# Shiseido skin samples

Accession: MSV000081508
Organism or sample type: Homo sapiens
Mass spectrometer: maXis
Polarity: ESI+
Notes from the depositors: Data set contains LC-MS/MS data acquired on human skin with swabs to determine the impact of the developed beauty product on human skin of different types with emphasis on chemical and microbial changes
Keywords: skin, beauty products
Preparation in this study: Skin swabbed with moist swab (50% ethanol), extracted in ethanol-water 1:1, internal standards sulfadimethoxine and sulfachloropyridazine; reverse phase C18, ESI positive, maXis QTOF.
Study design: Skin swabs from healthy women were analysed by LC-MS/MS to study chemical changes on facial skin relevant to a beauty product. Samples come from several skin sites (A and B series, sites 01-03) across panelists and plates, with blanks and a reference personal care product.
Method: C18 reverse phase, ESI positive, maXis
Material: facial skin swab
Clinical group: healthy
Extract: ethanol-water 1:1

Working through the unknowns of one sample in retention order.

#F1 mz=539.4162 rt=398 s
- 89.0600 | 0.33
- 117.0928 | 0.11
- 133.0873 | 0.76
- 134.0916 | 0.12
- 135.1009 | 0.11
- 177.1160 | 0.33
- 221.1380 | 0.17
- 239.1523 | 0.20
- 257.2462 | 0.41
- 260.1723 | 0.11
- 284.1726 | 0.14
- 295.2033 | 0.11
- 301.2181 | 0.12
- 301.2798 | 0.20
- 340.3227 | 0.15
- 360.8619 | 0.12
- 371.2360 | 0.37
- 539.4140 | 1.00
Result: Best ion formula, uncertain: C28H59O9+. This scan alone may not settle the call.

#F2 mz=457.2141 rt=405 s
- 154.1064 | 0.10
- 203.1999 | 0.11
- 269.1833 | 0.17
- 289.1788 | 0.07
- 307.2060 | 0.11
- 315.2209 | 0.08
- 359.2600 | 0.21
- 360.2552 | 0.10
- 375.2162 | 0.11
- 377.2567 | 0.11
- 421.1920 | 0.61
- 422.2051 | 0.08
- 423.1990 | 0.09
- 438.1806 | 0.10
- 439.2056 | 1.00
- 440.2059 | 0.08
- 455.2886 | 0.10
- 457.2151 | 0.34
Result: Mass differences fit H2O to 439.2056, 2 H2O to 421.1920, SO3 to 377.2567. Candidate ion formulas, none certain: C23H34N2NaO4S+, score 0.09. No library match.

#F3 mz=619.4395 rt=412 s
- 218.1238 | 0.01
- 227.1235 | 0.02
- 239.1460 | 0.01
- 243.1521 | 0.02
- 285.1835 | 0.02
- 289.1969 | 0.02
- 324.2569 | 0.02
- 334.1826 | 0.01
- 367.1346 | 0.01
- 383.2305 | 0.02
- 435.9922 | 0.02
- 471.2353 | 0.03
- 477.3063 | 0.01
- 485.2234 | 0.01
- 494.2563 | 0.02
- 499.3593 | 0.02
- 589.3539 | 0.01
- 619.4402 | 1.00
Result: Best ion formula, uncertain: C31H64NaO10+. This ion alone may not settle the call.

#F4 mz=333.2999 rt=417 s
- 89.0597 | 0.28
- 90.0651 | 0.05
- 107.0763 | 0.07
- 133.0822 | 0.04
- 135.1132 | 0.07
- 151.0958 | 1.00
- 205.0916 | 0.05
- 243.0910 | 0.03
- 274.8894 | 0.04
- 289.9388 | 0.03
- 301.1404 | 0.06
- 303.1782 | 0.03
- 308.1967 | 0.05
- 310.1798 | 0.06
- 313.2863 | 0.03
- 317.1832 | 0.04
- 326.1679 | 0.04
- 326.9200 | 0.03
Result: [M+H]+ of C19H40O4; a weak lead is 2-[2-(2-tridecoxyethoxy)ethoxy]ethanol, CCCCCCCCCCCCCOCCOCCOCCO or something close to it. This scan alone may not settle the call. (p = 0.54).
Peak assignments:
151.0958 C6H15O4+
Candidates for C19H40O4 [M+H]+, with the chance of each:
2-[2-(2-tridecoxyethoxy)ethoxy]ethanol, CCCCCCCCCCCCCOCCOCCOCCO (0.54)
none of these (0.46)

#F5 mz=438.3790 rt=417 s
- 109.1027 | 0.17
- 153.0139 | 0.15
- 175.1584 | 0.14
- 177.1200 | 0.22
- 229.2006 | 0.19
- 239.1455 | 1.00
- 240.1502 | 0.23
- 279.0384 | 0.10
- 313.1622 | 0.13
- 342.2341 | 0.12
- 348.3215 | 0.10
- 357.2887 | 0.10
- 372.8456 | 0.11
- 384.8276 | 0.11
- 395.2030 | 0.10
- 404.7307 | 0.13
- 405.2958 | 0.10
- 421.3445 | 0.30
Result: Composition C23H52NO6+; not identified further. This scan alone may not settle the call. Much of the strong signal is not assigned to this ion.

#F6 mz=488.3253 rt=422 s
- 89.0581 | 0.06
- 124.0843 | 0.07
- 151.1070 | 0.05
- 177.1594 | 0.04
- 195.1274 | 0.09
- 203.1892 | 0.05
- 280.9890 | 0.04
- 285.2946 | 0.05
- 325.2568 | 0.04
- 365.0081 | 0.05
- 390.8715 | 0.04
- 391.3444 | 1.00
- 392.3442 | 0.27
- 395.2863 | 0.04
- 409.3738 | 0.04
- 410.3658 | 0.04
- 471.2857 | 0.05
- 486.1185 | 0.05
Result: [M+NH4]+ of C22H46O8S; a weak lead is CCCCCCCCCCCCCCOCCOCCOCCOCCOS(=O)(=O)O or something close to it. This scan alone may not settle the call. (p = 0.57).
Peak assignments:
395.2863 C20H43O5S+
391.3444 C22H47O5+
325.2568 C20H37OS+
89.0581 C4H9O2+
Candidates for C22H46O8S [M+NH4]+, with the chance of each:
CCCCCCCCCCCCCCOCCOCCOCCOCCOS(=O)(=O)O (0.57)
none of these (0.43)

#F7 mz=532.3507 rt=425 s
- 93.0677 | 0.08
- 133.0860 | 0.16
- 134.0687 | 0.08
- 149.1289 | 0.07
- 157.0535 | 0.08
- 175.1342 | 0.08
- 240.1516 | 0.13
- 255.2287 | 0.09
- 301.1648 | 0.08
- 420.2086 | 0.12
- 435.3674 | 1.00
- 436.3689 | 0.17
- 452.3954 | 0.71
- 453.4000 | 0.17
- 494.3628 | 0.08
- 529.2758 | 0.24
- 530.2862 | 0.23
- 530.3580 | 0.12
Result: Best ion formula, uncertain: C24H54NO9S+. This ion alone may not settle the call.

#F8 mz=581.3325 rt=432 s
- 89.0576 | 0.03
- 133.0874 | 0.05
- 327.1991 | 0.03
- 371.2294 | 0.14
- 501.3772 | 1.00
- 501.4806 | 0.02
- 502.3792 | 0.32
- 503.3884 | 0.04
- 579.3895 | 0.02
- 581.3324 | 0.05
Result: [M+Na]+ of C26H54O10S; a weak lead is CCCCCCCCCCCCCCOCCOCCOCCOCCOCCOCCOS(=O)(=O)O or something close to it. Likely class: Organic sulfuric acids and derivatives. (p = 0.64).
Peak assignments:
581.3324 precursor
501.3772 C26H54NaO7+
371.2294 C16H35O9+
133.0874 C6H13O3+
Candidates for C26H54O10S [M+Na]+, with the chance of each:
CCCCCCCCCCCCCCOCCOCCOCCOCCOCCOCCOS(=O)(=O)O (0.64)
none of these (0.36)

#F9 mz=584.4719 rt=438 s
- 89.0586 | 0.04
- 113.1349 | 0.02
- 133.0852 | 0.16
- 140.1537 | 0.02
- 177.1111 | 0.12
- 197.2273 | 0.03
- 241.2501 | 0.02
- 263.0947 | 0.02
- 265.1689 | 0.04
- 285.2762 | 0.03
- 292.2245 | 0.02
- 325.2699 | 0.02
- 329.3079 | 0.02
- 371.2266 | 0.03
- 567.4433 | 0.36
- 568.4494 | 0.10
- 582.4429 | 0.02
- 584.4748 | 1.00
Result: Likely formula C30H62O9 ([M+NH4]+, ion C30H66NO9+). Likely class: Organooxygen compounds. (p = 0.89).
Peak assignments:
584.4748 precursor
567.4433 C30H63O9+
371.2266 C16H35O9+
285.2762 C18H37O2+
241.2501 C16H33O+
197.2273 C14H29+
177.1111 C8H17O4+
133.0852 C6H13O3+
89.0586 C4H9O2+
Candidates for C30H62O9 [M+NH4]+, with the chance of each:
CCCCCCCCCCCCCCOCCOCCOCCOCCOCCOCCOCCOCCO (0.51)
none of these (0.49)

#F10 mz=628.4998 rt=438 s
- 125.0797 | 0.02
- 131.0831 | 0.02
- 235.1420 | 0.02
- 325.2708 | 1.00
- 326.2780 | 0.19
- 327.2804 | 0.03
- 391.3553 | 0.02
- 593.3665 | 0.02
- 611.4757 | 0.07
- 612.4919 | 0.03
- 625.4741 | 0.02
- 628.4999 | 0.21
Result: Candidate ion formulas, none certain: C38H66N3O4+, score 0.17. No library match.

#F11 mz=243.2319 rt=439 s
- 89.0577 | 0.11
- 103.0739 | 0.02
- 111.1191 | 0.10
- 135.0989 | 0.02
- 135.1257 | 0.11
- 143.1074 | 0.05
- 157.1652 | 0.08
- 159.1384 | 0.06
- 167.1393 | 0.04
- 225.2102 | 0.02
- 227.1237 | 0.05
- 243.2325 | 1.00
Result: Best ion formula, uncertain: C15H31O2+. This scan alone may not settle the call.

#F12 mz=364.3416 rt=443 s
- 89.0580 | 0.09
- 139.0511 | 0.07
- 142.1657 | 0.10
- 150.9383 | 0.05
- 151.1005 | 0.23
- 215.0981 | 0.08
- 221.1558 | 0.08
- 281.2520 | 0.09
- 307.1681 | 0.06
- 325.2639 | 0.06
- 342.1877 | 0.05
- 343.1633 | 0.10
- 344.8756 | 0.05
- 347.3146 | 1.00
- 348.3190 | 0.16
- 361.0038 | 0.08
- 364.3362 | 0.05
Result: Best ion formula, uncertain: C20H46NO4+. This ion alone may not settle the call. (p = 0.77).
Peak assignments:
347.3146 C20H43O4+

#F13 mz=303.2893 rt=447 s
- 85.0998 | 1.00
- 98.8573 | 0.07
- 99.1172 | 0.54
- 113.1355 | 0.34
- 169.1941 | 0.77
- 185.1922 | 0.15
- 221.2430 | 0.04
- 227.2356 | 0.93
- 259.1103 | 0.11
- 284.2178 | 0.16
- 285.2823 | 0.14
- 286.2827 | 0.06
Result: Candidate ion formulas, none certain: C18H39O3+, score 0.86. If right, neutral C18H38O3, [M+H]+. Under C18H39O3+: main product ions: 285.2823 C18H37O2+, 227.2356 C15H31O+, 185.1922 C12H25O+, 169.1941 C12H25+, 99.1172 C7H15+, 85.0998 C6H13+. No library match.

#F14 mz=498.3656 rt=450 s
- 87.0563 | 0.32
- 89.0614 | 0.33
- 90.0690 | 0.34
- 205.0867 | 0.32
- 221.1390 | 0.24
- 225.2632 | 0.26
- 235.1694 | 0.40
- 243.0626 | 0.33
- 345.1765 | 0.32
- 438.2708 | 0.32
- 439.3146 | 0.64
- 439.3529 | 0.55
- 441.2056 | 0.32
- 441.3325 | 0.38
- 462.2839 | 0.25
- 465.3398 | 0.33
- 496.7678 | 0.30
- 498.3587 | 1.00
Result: Small ions: 89.0614 C4H9O2+, 87.0563 C3H7N2O+. No formula scored well. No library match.

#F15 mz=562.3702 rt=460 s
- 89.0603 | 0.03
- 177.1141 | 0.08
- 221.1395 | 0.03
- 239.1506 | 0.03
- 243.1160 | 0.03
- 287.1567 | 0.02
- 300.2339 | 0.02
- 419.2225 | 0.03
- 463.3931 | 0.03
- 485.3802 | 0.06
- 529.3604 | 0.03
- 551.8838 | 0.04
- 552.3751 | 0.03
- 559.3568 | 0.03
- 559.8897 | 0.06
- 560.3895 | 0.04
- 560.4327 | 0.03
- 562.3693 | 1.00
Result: Small ions: 89.0603 C4H9O2+. No formula scored well. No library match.

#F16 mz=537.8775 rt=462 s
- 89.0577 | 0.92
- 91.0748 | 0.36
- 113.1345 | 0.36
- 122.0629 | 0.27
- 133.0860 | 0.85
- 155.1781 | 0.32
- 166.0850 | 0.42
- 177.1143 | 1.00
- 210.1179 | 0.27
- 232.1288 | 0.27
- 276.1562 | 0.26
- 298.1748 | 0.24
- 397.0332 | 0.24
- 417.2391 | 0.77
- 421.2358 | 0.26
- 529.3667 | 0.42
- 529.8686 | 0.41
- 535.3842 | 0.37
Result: Small ions: 155.1781 C11H23+, 113.1345 C8H17+, 91.0748 C4H11O2+. No formula scored well. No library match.

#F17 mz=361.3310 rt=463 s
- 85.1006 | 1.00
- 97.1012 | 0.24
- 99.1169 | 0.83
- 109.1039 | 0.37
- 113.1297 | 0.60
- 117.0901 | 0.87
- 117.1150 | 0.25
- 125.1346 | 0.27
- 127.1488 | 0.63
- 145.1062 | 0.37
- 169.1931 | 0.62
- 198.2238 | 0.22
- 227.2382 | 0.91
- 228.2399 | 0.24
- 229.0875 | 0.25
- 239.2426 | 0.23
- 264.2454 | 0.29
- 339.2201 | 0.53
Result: Small ions: 127.1488 C9H19+, 117.1150 C4H13N4+, 99.1169 C7H15+, 97.1012 C7H13+, 85.1006 C6H13+. No formula scored well. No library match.

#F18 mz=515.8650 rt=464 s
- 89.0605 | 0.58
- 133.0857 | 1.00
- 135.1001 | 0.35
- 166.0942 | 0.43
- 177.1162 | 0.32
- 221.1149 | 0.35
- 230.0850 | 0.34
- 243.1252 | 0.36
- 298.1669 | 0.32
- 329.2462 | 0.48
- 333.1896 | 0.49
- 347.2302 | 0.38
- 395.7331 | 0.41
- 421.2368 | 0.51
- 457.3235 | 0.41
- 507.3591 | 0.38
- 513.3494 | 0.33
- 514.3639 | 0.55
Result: Small ions: 135.1001 C6H15O3+, 89.0605 C4H9O2+. No formula scored well. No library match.

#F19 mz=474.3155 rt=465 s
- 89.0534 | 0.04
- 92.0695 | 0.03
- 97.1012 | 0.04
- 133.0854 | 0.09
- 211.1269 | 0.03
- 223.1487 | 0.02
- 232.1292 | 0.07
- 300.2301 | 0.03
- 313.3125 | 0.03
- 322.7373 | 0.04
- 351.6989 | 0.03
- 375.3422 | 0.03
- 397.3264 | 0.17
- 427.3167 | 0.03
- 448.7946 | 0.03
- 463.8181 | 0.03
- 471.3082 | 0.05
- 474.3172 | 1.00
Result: Small ions: 97.1012 C7H13+, 92.0695 C3H10NO2+. No formula scored well. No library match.

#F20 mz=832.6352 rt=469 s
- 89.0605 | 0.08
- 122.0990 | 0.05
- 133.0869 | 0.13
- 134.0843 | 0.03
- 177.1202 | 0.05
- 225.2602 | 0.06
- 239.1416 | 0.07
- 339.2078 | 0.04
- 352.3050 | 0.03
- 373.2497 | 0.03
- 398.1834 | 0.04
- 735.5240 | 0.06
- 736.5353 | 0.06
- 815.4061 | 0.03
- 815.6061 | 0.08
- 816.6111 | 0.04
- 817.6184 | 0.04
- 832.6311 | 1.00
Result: Mass differences fit NH3 to 815.6061. Small ions: 89.0605 C4H9O2+. No formula scored well. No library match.

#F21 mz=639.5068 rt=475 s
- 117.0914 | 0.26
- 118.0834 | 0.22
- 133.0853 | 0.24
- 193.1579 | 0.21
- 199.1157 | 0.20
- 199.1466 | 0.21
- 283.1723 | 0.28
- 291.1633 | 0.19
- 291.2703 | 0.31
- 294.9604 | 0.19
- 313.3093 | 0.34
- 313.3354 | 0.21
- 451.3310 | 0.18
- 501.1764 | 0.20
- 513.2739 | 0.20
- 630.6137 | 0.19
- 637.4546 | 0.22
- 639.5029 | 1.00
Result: Best ion formula, uncertain: C34H71O10+. This ion alone may not settle the call.

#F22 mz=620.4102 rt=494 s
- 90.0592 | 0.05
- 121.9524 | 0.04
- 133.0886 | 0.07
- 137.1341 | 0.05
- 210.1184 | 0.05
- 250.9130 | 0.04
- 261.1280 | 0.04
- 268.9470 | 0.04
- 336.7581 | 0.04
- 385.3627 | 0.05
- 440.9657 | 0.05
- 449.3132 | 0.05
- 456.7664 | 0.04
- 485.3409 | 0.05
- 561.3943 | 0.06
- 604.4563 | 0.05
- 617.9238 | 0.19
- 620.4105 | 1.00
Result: Small ions: 137.1341 C10H17+. No formula scored well. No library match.

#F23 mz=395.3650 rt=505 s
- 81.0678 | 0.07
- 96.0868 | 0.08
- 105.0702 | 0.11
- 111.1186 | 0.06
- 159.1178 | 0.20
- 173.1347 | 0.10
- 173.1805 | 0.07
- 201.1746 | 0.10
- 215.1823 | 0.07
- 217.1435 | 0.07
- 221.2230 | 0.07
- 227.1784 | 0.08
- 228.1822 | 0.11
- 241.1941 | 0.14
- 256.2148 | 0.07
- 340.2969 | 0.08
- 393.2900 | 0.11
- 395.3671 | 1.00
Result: Best ion formula, uncertain: C29H47+. This scan alone may not settle the call.

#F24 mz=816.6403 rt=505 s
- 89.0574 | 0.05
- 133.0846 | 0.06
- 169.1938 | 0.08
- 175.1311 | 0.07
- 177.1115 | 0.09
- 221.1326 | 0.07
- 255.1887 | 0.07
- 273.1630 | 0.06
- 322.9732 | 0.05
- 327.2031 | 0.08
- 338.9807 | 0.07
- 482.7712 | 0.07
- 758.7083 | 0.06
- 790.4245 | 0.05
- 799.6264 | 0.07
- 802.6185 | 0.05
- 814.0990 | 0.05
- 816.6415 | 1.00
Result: Best ion formula, uncertain: C42H90NO13+.

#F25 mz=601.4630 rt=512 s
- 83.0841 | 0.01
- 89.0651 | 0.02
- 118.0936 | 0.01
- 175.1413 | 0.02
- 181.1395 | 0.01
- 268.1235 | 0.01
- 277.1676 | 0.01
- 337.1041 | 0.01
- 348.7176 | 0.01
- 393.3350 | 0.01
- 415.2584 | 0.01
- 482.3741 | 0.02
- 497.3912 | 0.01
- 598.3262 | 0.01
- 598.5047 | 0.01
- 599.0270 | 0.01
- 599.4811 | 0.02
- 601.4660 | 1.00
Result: Best ion formula, uncertain: C32H66NaO8+. This ion alone may not settle the call.

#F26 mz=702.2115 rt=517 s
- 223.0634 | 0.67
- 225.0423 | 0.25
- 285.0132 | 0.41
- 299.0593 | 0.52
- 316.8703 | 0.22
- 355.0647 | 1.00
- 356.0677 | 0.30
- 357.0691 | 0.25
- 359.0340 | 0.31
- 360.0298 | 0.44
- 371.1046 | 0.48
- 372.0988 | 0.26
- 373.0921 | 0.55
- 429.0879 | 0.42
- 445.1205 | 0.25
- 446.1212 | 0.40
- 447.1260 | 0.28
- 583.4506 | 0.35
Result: Reads as siloxane background ion. This scan alone may not settle the call. (p = 0.93)

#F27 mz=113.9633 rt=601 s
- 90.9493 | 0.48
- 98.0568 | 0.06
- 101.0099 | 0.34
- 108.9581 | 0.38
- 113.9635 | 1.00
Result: Reads as inorganic or metal-containing ion. This scan alone may not settle the call. (p = 0.78)
